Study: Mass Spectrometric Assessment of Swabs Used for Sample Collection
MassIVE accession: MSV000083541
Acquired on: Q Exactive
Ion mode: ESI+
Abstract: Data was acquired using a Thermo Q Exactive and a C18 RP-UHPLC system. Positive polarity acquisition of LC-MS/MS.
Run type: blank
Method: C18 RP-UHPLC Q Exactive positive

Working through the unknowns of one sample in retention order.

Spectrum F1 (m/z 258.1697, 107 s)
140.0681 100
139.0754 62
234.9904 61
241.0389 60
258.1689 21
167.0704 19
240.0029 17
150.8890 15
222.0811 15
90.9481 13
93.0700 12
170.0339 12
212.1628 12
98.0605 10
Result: Best ion formula, uncertain: C13H24NO4+.

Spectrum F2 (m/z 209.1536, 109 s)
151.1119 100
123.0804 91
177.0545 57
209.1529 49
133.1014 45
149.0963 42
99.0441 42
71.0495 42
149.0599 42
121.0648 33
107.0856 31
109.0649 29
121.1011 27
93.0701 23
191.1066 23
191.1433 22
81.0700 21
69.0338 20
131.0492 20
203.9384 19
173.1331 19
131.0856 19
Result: Likely formula C13H20O2 ([M+H]+, ion C13H21O2+). Confidence 0.76.
Possible structures for C13H20O2 [M+H]+ (probability): CC(=O)C=CC12OC1(C)CCCC2(C)C, p=0.05 | 3,5,5-trimethyl-4-(3-oxobutyl)cyclohex-2-en-1-one, CC(=O)CCC1C(C)=CC(=O)CC1(C)C, p=0.05 | other, p=0.90
Peak formulas, by exact mass: 209.1529: C13H21O2+ precursor | 191.1433: C13H19O+ | 173.1331: C13H17+ | 151.1119: C10H15O+ | 149.0963: C10H13O+ | 133.1014: C10H13+ | 131.0856: C10H11+ | 123.0804: C8H11O+ | 121.1011: C9H13+ | 121.0648: C8H9O+ | 109.0649: C7H9O+ | 107.0856: C8H11+ | 99.0441: C5H7O2+ | 93.0701: C7H9+ | 81.0700: C6H9+ | 71.0495: C4H7O+ | 69.0338: C4H5O+

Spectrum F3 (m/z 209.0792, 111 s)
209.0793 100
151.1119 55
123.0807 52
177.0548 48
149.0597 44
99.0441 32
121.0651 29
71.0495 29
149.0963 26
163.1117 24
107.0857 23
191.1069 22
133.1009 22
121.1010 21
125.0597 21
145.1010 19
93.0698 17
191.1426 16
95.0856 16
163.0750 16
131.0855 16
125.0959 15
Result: Neutral losses: CH2O2 to 163.0750. By mass alone: 149.0963 C10H13O+, 133.1009 C10H13+, 131.0855 C10H11+, 125.0959 C8H13O+, 125.0597 C7H9O2+, 123.0807 C8H11O+, 121.1010 C9H13+, 121.0651 C8H9O+, 107.0857 C8H11+, 99.0441 C5H7O2+, 95.0856 C7H11+, 93.0698 C7H9+, 71.0495 C4H7O+.

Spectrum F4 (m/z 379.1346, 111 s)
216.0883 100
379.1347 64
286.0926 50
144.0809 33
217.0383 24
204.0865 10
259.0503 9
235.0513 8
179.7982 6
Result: Likely formula C15H18N6O6 ([M+H]+, ion C15H19N6O6+). This scan alone may not settle the call. Confidence 0.82.
Possible structures for C15H18N6O6 [M+H]+ (probability): COC(=O)NC(C(=O)O)C(O)Cc1c(C)nc2n(C)c3nc[nH]c3c(=O)n12 (in silico), p=0.18 | other, p=0.82
Peak formulas, by exact mass: 379.1347: C15H19N6O6+ precursor | 216.0883: C10H10N5O+ | 204.0865: C8H14NO5+ | 144.0809: C10H10N+

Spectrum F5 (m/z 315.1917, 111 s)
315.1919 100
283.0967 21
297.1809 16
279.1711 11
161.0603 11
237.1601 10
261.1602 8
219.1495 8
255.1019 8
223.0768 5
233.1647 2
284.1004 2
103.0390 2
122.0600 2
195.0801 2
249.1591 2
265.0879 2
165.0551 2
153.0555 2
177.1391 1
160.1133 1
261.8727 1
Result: Neutral losses: H2O to 297.1809, 2 H2O to 279.1711, 3 H2O to 261.1602. By mass alone: 122.0600 C7H8NO+, 103.0390 C4H7O3+.

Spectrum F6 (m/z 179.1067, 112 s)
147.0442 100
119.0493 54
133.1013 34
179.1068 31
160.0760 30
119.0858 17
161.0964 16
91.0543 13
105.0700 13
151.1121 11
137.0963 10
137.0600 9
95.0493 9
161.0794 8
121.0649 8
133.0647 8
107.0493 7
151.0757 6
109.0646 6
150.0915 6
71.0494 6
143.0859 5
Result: Composition C11H15O2+; not identified further. Confidence 0.99.
Peak formulas, by exact mass: 179.1068: C11H15O2+ precursor | 161.0964: C11H13O+ | 151.1121: C10H15O+ | 151.0757: C9H11O2+ | 143.0859: C11H11+ | 137.0963: C9H13O+ | 137.0600: C8H9O2+ | 133.1013: C10H13+ | 133.0647: C9H9O+ | 121.0649: C8H9O+ | 119.0858: C9H11+ | 119.0493: C8H7O+ | 109.0646: C7H9O+ | 107.0493: C7H7O+ | 105.0700: C8H9+ | 95.0493: C6H7O+ | 91.0543: C7H7+ | 71.0494: C4H7O+

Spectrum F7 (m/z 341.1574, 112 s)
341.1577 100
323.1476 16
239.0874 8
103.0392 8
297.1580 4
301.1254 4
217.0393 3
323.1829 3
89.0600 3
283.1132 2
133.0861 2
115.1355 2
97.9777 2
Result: Best ion formula, uncertain: C15H26NaO7+. Confidence 0.71.
Peak formulas, by exact mass: 341.1577: C15H26NaO7+ precursor | 323.1476: C15H24NaO6+ | 301.1254: C12H22NaO7+ | 133.0861: C6H13O3+ | 103.0392: C4H7O3+ | 89.0600: C4H9O2+

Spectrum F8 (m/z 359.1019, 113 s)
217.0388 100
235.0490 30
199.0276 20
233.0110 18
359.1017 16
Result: Candidate ion formulas, none certain: C13H19N4O6S+ 0.18.

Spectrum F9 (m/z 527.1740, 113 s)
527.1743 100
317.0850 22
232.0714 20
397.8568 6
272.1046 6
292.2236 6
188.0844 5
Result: Best ion formula, uncertain: C22H32NaO13+. Confidence 0.63.
Possible structures for C22H32O13 [M+Na]+ (probability): Tinosinen, COc1cc(C=CCO)cc(OC)c1OC1OC(CO)C(O)C(OC2OCC(O)(CO)C2O)C1O, p=0.42 | COc1cc(C=CCO)cc(OC)c1OC1OC(CO)C(O)C(O)C1OC1OCC(O)(CO)C1O, p=0.04 | other, p=0.54
Peak formulas, by exact mass: 527.1743: C22H32NaO13+ precursor | 317.0850: C11H18NaO9+ | 272.1046: C16H16O4+• | 232.0714: C11H13NaO4+•

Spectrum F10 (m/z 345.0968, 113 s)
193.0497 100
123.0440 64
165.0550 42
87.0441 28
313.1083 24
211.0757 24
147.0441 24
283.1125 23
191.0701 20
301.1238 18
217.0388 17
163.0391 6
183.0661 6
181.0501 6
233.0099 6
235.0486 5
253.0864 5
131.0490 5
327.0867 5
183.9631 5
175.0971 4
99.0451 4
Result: Likely formula C18H16O7 ([M+H]+, ion C18H17O7+). This scan alone may not settle the call. Confidence 0.72.
Peak formulas, by exact mass: 327.0867: C18H15O6+ | 253.0864: C16H13O3+ | 211.0757: C14H11O2+ | 193.0497: C10H9O4+ | 191.0701: C11H11O3+ | 183.0661: C9H11O4+ | 181.0501: C9H9O4+ | 165.0550: C9H9O3+ | 163.0391: C9H7O3+ | 147.0441: C9H7O2+ | 131.0490: C9H7O+ | 123.0440: C7H7O2+ | 99.0451: C5H7O2+ | 87.0441: C4H7O2+

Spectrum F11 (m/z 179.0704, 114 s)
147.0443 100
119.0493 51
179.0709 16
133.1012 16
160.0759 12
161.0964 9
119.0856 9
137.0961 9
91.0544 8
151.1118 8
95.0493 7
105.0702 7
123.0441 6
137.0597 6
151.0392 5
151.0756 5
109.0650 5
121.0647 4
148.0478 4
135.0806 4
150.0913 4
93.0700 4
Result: Tentatively Methyl 4-hydroxycinnamate, COC(=O)C=Cc1ccc(O)cc1 or a related isomer (C10H10O3, [M+H]+). Confidence 0.53.
Possible structures for C10H10O3 [M+H]+ (probability): Methyl 4-hydroxycinnamate, COC(=O)C=Cc1ccc(O)cc1, p=0.39 | Coniferyl aldehyde, COc1cc(C=CC=O)ccc1O, p=0.07 | other, p=0.54
Peak formulas, by exact mass: 179.0709: C10H11O3+ precursor | 151.0756: C9H11O2+ | 151.0392: C8H7O3+ | 147.0443: C9H7O2+ | 137.0597: C8H9O2+ | 135.0806: C9H11O+ | 123.0441: C7H7O2+ | 121.0647: C8H9O+ | 119.0493: C8H7O+ | 109.0650: C7H9O+ | 105.0702: C8H9+ | 95.0493: C6H7O+ | 91.0544: C7H7+

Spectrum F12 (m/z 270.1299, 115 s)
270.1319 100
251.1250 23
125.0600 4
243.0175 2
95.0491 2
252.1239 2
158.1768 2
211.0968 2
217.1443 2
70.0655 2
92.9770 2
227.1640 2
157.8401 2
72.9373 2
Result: By mass alone: 70.0655 C4H8N+.

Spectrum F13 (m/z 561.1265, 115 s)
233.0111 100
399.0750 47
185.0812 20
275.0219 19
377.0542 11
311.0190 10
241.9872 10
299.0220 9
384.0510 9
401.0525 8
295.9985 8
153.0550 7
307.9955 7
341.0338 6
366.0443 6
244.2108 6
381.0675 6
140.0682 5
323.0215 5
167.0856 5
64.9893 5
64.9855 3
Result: Neutral losses: C6H10O5 to 399.0750. By mass alone: 153.0550 C8H9O3+.

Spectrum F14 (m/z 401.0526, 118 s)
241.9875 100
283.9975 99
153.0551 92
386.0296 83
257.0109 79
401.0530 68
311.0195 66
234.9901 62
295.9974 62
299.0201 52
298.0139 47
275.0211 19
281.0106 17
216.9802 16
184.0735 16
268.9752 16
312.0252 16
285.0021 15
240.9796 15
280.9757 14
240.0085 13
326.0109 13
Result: Reads as metal adduct ion. Confidence 0.59.

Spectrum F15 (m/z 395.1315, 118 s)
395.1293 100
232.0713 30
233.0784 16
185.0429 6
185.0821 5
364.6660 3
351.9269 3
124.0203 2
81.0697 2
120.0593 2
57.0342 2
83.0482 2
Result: [M+Na]+ of C17H24O9; probably Syringin, COc1cc(C=CCO)cc(OC)c1OC1OC(CO)C(O)C(O)C1O or a near isomer. Class: Organooxygen compounds. Confidence 0.87.
Possible structures for C17H24O9 [M+Na]+ (probability): Syringin, COc1cc(C=CCO)cc(OC)c1OC1OC(CO)C(O)C(O)C1O, p=0.87 | other, p=0.13
Peak formulas, by exact mass: 395.1293: C17H24NaO9+ precursor | 233.0784: C11H14NaO4+ | 232.0713: C11H13NaO4+• | 185.0429: C6H10NaO5+ | 83.0482: C5H7O+ | 81.0697: C6H9+ | 57.0342: C3H5O+

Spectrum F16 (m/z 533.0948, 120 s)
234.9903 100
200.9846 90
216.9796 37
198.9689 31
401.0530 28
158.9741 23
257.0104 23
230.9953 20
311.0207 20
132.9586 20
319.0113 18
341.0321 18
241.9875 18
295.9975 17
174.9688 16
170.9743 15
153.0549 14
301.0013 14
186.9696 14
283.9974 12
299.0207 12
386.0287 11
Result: Neutral losses: C5H8O4 to 401.0530. By mass alone: 153.0549 C8H9O3+.

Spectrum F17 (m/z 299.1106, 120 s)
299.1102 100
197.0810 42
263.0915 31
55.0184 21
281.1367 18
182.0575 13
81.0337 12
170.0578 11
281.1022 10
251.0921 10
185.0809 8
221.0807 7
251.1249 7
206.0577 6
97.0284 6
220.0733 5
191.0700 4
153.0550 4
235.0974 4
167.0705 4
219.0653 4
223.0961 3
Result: By mass alone: 97.0284 C5H5O2+, 81.0337 C5H5O+, 55.0184 C3H3O+.

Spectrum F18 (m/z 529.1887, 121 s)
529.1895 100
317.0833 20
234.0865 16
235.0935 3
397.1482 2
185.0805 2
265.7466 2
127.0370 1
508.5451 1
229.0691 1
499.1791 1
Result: Likely formula C22H34O13 ([M+Na]+, ion C22H34NaO13+).

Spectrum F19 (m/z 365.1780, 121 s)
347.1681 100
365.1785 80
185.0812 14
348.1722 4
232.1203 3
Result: Candidate ion formulas, none certain: C20H29O4S+ 0.45. Neutral losses: H2O to 347.1681.

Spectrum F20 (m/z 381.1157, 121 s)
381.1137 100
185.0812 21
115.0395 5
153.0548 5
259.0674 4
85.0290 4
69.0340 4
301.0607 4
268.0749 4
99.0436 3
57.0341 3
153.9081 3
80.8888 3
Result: By mass alone: 153.0548 C8H9O3+, 115.0395 C5H7O3+, 85.0290 C4H5O2+, 69.0340 C4H5O+, 57.0341 C3H5O+.

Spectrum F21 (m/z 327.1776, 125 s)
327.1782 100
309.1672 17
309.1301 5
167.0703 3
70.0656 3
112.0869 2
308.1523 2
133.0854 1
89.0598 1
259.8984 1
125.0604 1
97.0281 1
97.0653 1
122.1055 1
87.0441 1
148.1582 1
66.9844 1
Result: Neutral losses: H2O to 309.1672. By mass alone: 125.0604 C7H9O2+, 112.0869 C5H10N3+, 97.0653 C6H9O+, 97.0281 C5H5O2+, 89.0598 C4H9O2+, 87.0441 C4H7O2+, 70.0656 C4H8N+.

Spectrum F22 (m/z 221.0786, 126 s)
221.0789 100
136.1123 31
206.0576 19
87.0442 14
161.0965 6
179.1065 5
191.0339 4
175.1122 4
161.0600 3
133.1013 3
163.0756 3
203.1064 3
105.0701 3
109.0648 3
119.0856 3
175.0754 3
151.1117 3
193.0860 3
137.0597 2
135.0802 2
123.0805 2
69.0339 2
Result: Best ion formula, uncertain: C10H14NaO4+. This scan alone may not settle the call.
